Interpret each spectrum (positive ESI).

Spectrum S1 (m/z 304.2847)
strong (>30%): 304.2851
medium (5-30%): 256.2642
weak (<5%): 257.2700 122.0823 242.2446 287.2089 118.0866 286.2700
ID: [M+H]+ of C17H37NO3; a weak lead is N,N-bis(2-hydroxyethyl)tridecan-1-amine oxide, CCCCCCCCCCCCC[N+]([O-])(CCO)CCO or something close to it. Class: Organonitrogen compounds. Retention time: 7.3 min.
Structure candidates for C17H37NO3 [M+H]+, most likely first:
- 0.40 N,N-bis(2-hydroxyethyl)tridecan-1-amine oxide, CCCCCCCCCCCCC[N+]([O-])(CCO)CCO
- 0.60 not listed
Assigned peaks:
- 304.2851 precursor
- 256.2642 C16H34NO+ loss of CH4O2
- 118.0866 C5H12NO2+

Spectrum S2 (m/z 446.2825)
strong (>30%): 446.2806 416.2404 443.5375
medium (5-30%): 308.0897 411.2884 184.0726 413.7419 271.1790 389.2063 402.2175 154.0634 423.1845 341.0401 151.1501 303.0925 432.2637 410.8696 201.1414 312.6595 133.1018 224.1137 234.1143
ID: Fragments with one fitting formula: 133.1018 C10H13+. No confident formula. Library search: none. Retention time: 7.3 min.

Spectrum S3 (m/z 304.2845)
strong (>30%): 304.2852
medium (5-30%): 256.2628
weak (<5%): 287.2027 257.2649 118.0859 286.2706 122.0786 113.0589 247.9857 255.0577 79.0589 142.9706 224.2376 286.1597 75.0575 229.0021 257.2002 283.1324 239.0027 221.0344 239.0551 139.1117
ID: Ion formula probably C17H38NO3+. Retention time: 7.3 min.
Assigned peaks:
- 304.2852 precursor
- 256.2628 C16H34NO+ loss of CH4O2
- 224.2376 C15H30N+ loss of C2H8O3
- 139.1117 C9H15O+
- 118.0859 C5H12NO2+
- 113.0589 C6H9O2+

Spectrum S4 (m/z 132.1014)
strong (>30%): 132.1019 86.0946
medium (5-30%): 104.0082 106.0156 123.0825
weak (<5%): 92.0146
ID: Composition C6H14NO2+; not identified further. A better scan would help confirm this. Retention time: 7.3 min.

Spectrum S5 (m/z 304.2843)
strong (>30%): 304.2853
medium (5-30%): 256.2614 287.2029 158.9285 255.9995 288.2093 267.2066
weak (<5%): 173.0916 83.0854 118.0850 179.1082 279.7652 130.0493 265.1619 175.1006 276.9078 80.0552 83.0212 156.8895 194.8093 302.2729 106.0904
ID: Ion formula probably C17H38NO3+. Retention time: 7.3 min.

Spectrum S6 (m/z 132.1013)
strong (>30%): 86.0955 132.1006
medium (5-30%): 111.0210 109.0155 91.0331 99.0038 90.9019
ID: [M+H]+ of C6H13NO2; a weak lead is Leucine, CC(C)CC(N)C(=O)O or something close to it. Class: Carboxylic acids and derivatives. A better scan would help confirm this. Retention time: 7.4 min.
Structure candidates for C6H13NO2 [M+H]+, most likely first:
- 0.65 Leucine, CC(C)CC(N)C(=O)O
- 0.04 Isoleucine, CCC(C)C(N)C(=O)O
- 0.31 not listed
Assigned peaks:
- 132.1006 precursor
- 86.0955 C5H12N+ loss of CH2O2

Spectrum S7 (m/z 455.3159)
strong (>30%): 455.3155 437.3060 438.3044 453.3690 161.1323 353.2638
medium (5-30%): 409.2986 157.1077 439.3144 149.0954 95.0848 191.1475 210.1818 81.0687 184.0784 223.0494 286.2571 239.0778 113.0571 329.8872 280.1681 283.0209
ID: Ion formula probably C29H43O4+. Some main peaks are unassigned, so the spectrum may be mixed. Retention time: 7.4 min.

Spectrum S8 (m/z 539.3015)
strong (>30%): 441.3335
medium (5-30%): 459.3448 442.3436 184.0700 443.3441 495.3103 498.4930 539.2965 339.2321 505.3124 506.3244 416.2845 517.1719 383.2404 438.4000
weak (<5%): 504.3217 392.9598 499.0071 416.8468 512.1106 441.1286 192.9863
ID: C27H48NaO7S+; most likely C27H48O7S as [M+Na]+. No structure assigned. Class: Steroids and steroid derivatives. A better scan would help confirm this. Retention time: 7.4 min.
Assigned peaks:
- 539.2965 precursor
- 505.3124 C27H46NaO7+ loss of H2S
- 495.3103 C26H48NaO5S+ loss of CO2
- 459.3448 C27H48NaO4+ loss of SO3
- 441.3335 C27H46NaO3+ loss of H2O4S

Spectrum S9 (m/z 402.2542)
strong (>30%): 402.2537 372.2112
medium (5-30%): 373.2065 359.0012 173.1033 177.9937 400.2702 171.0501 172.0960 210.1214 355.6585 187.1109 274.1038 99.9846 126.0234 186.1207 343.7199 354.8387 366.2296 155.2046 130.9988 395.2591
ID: No confident formula. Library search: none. Retention time: 7.4 min.

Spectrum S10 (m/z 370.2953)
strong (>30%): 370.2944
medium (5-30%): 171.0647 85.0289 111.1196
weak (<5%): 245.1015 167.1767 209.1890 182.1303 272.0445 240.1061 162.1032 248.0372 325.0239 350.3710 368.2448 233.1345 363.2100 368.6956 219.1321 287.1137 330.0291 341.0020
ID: Ion formula probably C21H40NO4+. Retention time: 7.4 min.

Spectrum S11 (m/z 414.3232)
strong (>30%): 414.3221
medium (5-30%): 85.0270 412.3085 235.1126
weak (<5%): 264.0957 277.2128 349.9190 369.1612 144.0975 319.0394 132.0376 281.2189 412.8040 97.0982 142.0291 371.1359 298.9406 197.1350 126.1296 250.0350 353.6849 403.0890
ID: Ion formula probably C23H44NO5+. A better scan would help confirm this. Retention time: 7.4 min.

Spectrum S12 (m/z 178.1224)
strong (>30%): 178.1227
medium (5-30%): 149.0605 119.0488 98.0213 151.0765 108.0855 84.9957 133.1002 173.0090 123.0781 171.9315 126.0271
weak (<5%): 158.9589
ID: Ion formula probably C11H16NO+. Retention time: 7.5 min.

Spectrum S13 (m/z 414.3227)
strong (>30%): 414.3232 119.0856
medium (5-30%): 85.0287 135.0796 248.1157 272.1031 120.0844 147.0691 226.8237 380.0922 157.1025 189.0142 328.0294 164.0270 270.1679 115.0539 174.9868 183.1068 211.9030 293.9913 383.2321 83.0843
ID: Ion formula probably C23H44NO5+. A better scan would help confirm this. Retention time: 7.5 min.

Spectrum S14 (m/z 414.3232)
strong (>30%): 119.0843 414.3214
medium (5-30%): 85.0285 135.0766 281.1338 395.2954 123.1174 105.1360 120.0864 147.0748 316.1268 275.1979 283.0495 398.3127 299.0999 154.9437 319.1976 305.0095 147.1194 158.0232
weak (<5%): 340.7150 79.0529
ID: Ion formula probably C23H44NO5+. A better scan would help confirm this. Retention time: 7.5 min.
Assigned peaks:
- 414.3214 precursor
- 123.1174 C9H15+
- 119.0843 C9H11+
- 85.0285 C4H5O2+
- 79.0529 C6H7+

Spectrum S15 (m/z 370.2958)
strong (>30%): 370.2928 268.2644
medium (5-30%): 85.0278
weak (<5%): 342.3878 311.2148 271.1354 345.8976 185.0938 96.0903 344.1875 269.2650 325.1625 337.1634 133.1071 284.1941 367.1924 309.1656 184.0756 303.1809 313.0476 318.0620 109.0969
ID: Ion formula probably C21H40NO4+. Retention time: 7.6 min.

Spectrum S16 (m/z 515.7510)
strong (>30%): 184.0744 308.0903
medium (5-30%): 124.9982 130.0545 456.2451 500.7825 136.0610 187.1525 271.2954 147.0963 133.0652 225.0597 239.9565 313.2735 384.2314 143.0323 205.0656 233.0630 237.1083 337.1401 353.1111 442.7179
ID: No confident formula. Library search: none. Retention time: 7.6 min.

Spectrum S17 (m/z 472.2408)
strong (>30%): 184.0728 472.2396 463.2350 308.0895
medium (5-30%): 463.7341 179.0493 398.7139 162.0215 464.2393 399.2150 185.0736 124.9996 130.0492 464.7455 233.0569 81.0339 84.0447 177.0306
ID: Fragments with one fitting formula: 130.0492 C5H8NO3+, 84.0447 C4H6NO+, 81.0339 C5H5O+. No confident formula. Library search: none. Retention time: 7.6 min.

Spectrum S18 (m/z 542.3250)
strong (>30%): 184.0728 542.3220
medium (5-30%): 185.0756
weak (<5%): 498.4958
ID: Composition C28H49NO7P+; not identified further. Class: Glycerophospholipids. A better scan would help confirm this. Retention time: 7.8 min.
Assigned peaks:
- 542.3220 precursor
- 184.0728 C5H15NO4P+

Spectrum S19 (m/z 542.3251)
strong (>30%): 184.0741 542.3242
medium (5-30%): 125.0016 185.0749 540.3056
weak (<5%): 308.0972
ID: Tentatively the lipid LPC 20:5 (C28H48NO7P, [M+H]+). A better scan would help confirm this. Retention time: 7.8 min.
Assigned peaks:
- 542.3242 precursor
- 184.0741 C12H10NO+

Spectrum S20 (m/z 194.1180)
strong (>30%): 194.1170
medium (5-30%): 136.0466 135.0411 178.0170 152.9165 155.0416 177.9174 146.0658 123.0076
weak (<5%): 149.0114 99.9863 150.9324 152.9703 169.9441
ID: Ion formula probably C11H16NO2+. A better scan would help confirm this. Retention time: 7.8 min.

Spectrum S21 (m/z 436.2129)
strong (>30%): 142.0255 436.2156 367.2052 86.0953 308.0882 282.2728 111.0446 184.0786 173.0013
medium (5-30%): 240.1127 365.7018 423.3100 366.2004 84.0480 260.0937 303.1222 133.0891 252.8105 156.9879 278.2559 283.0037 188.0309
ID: Fragments with one fitting formula: 111.0446 C6H7O2+, 86.0953 C5H12N+. No confident formula. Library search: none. Retention time: 7.8 min.

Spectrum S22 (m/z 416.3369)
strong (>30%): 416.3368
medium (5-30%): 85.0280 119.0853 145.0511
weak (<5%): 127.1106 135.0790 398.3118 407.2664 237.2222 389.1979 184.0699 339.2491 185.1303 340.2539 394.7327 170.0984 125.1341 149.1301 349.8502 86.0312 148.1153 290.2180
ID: Ion formula probably C23H46NO5+. Class: Fatty Acyls. Retention time: 7.9 min.
Assigned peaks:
- 416.3368 precursor
- 135.0790 C9H11O+
- 127.1106 C8H15O+
- 119.0853 C9H11+
- 85.0280 C4H5O2+

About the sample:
Organism or sample type: Mus musculus
MS platform: maXis
Health: autism spectrum disorder model
Title: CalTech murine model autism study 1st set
